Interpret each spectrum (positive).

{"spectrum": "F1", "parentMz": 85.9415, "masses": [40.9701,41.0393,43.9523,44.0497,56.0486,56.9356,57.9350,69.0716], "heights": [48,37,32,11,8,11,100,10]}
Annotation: No confident formula. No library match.

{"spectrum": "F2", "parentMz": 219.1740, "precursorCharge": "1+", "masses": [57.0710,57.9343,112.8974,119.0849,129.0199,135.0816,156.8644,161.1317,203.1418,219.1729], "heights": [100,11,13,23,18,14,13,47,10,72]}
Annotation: Tentative composition C15H23O+. The call may need more than this one scan.

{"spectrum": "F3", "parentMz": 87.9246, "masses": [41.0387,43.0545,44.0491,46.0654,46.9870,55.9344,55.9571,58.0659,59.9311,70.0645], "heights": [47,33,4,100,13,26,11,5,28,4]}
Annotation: No confident formula. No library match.

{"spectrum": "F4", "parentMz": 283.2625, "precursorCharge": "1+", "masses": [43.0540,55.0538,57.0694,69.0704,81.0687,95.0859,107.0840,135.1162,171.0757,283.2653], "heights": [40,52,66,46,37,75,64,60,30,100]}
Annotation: By mass alone: 95.0859 C7H11+, 69.0704 C5H9+, 57.0694 C4H9+, 55.0538 C4H7+, 43.0540 C3H7+. No confident formula. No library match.

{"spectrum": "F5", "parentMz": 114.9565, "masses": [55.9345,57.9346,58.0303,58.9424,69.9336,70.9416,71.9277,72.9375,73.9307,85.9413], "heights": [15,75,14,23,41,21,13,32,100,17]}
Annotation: Reads as inorganic or metal-containing ion. Confidence 0.80.

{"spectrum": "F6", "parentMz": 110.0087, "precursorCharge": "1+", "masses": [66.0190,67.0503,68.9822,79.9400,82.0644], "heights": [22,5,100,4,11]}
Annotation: Precursor loses CO2 to 66.0190. No confident formula. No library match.

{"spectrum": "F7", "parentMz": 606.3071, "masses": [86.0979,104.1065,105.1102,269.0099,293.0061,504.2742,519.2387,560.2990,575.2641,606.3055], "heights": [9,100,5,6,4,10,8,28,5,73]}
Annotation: Precursor loses CH2O2 to 560.2990. By mass alone: 104.1065 C5H14NO+. Often a marker: 104.1065 (choline); isomers are possible. No confident formula. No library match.

{"spectrum": "F8", "parentMz": 594.3760, "precursorCharge": "1+", "masses": [86.0968,184.0724,185.0739,594.3731], "heights": [4,100,3,49], "ion": ["","C5H15NO4P+","","C29H57NO9P+ (precursor)"]}
Annotation: Tentatively the lipid PC 21:1;O (C29H56NO9P, [M+H]+). Confidence 0.53.

{"spectrum": "F9", "parentMz": 256.2631, "precursorCharge": "1+", "masses": [43.0547,57.0702,71.0866,74.0609,83.0863,88.0750,102.0906,116.1075,166.8717,256.2626], "heights": [5,17,9,15,5,26,20,7,6,100], "ion": ["C3H7+","C4H9+ (loss of C12H25NO)","","C3H8NO+ (loss of C13H26)","C6H11+ (loss of C10H23NO)","C4H10NO+ (loss of C12H24)","C5H12NO+ (loss of C11H22)","C6H14NO+ (loss of C10H20)","","C16H34NO+ (precursor)"]}
Annotation: [M+H]+ of C16H33NO; probably Palmitamide, CCCCCCCCCCCCCCCC(N)=O or a near isomer. Class: Fatty Acyls. Confidence 0.84.
Structure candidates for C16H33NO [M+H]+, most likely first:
0.84 Palmitamide, CCCCCCCCCCCCCCCC(N)=O
0.16 not listed

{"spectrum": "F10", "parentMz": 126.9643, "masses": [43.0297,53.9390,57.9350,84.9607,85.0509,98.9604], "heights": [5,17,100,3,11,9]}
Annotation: Reads as inorganic or metal-containing ion. Confidence 0.80.

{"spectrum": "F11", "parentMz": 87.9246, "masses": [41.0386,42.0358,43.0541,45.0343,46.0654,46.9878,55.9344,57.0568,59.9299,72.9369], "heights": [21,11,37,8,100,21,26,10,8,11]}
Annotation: No confident formula. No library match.

{"spectrum": "F12", "parentMz": 219.1740, "precursorCharge": "1+", "masses": [56.9645,57.0700,84.9949,100.1124,119.0489,128.8706,163.1102,173.1013,203.1450,219.1727], "heights": [11,100,9,16,13,15,15,10,20,93], "ion": ["","C4H9+ (loss of C11H14O)","","","C8H7O+ (loss of C7H16)","","","","","C15H23O+ (precursor)"]}
Annotation: Ion C15H23O+, likely [M+H]+ of C15H22O; structure open. Confidence 0.83.

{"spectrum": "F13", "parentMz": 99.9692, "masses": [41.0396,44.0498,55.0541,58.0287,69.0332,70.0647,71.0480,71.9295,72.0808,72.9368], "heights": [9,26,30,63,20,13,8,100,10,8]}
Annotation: No confident formula. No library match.

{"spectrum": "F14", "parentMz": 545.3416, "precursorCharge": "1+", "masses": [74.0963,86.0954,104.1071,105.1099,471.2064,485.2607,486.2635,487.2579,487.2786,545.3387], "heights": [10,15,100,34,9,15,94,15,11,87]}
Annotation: By mass alone: 104.1071 C5H14NO+, 86.0954 C5H12N+, 74.0963 C4H12N+. Often a marker: 104.1071 (choline); isomers are possible. No confident formula. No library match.

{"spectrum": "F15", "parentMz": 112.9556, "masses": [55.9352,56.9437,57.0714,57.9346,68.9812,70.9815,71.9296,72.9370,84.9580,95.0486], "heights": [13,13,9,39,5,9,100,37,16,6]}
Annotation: Reads as inorganic or metal-containing ion. Confidence 0.80.

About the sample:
Organism or sample type: Homo sapiens
Acquired on: 6545 Q-TOF LC/MS
Title: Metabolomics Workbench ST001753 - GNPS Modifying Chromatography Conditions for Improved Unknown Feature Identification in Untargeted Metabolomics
